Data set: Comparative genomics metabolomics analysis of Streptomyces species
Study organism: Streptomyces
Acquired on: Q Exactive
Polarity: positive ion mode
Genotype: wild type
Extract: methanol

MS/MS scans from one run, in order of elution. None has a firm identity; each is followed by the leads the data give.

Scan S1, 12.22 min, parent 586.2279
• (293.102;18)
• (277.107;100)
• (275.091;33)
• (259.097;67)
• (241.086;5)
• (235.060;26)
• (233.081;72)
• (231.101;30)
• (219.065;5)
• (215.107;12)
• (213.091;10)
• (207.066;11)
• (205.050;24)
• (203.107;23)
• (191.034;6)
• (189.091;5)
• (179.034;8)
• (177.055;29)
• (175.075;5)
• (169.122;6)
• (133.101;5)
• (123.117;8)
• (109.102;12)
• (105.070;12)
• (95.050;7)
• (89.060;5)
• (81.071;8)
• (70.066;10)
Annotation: Main product ions: 277.107 C15H17O5+, 233.081 C13H13O4+. Ion formula probably C30H36NO11+. (p = 0.63)

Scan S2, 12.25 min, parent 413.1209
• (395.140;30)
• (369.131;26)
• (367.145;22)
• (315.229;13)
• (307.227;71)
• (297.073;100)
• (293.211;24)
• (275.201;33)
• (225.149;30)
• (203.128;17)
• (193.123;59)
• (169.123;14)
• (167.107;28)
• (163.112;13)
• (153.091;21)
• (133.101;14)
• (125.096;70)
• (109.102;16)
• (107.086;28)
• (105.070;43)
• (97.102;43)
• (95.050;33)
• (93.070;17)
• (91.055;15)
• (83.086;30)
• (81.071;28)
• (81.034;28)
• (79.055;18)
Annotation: Fragment formulas: 297.073 C15H14NaO5+, 193.123 C12H17O2+, 125.096 C8H13O+, 105.070 C8H9+. Ion formula probably C20H22NaO8+. (p = 0.84)

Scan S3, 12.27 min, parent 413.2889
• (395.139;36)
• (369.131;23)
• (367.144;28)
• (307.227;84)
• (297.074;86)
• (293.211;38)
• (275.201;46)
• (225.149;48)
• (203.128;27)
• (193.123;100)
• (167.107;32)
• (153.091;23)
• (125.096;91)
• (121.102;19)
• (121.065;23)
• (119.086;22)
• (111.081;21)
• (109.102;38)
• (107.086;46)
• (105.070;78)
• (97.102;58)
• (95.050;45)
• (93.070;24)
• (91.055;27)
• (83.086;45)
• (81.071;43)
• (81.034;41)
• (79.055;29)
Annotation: Fragments with one fitting formula: 125.096 C8H13O+, 107.086 C8H11+, 105.070 C8H9+, 97.102 C7H13+, 95.050 C6H7O+, 83.086 C6H11+, 81.071 C6H9+, 81.034 C5H5O+. No formula scored well. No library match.

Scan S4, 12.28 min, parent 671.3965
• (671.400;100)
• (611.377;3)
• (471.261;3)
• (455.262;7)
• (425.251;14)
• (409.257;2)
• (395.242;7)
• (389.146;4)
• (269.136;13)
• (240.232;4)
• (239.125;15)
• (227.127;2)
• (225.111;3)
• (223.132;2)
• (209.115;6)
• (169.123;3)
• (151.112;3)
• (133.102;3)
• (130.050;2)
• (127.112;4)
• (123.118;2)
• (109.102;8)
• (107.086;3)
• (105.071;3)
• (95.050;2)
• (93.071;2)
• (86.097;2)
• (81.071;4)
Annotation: Losses from the precursor: C2H4O2 to 611.377. Fragments with one fitting formula: 169.123 C10H17O2+, 151.112 C10H15O+, 133.102 C10H13+, 127.112 C8H15O+, 109.102 C8H13+, 107.086 C8H11+, 105.071 C8H9+, 81.071 C6H9+. No formula scored well. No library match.

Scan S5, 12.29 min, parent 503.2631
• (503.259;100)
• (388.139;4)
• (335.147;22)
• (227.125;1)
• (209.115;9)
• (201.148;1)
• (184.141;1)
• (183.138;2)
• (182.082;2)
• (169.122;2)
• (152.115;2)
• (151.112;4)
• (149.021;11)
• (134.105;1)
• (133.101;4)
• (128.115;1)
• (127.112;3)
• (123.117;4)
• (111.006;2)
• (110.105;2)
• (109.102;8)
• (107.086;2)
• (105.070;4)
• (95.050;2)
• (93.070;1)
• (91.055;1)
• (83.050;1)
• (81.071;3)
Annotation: Fragments with one fitting formula: 151.112 C10H15O+, 133.101 C10H13+, 127.112 C8H15O+, 123.117 C9H15+, 109.102 C8H13+, 107.086 C8H11+, 105.070 C8H9+, 81.071 C6H9+. No formula scored well. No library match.

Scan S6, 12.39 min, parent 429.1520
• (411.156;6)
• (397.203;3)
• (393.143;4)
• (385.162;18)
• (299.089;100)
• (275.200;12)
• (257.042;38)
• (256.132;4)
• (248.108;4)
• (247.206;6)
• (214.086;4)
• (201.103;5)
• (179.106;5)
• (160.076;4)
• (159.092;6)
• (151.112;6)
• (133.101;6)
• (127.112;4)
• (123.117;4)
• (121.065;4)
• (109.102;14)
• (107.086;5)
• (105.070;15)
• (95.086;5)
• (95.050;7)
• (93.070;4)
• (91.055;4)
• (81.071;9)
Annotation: Losses from the precursor: CO2 to 385.162. Ion formula probably C21H26NaO8+. (p = 0.75)

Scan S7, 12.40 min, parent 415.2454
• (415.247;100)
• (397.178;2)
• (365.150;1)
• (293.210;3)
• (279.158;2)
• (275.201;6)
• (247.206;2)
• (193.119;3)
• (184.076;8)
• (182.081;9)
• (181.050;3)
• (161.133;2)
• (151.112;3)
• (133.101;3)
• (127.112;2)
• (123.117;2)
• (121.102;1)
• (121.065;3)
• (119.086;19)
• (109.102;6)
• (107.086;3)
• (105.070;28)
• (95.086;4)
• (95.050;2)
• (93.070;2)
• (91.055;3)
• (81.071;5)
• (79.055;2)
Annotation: Fragments: 275.201 C18H27O2+, 119.086 C9H11+, 109.102 C8H13+, 105.070 C8H9+, 95.086 C7H11+, 81.071 C6H9+. Ion formula probably C23H36NaO5+. (p = 0.83)

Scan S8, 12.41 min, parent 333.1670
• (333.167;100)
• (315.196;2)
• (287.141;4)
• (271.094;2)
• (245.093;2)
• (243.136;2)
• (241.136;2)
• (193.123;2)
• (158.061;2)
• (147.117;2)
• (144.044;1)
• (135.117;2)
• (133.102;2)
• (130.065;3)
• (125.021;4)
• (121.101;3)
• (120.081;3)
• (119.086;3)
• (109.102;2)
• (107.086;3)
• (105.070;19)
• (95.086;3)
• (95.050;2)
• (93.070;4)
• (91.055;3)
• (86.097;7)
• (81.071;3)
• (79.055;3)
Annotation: Fragments with one fitting formula: 120.081 C8H10N+, 119.086 C9H11+, 107.086 C8H11+, 105.070 C8H9+, 95.086 C7H11+, 93.070 C7H9+, 91.055 C7H7+, 86.097 C5H12N+. Often a marker: 91.055 (benzyl or tropylium), 86.097 (leucine or isoleucine immonium); isomers are possible. No formula scored well. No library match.
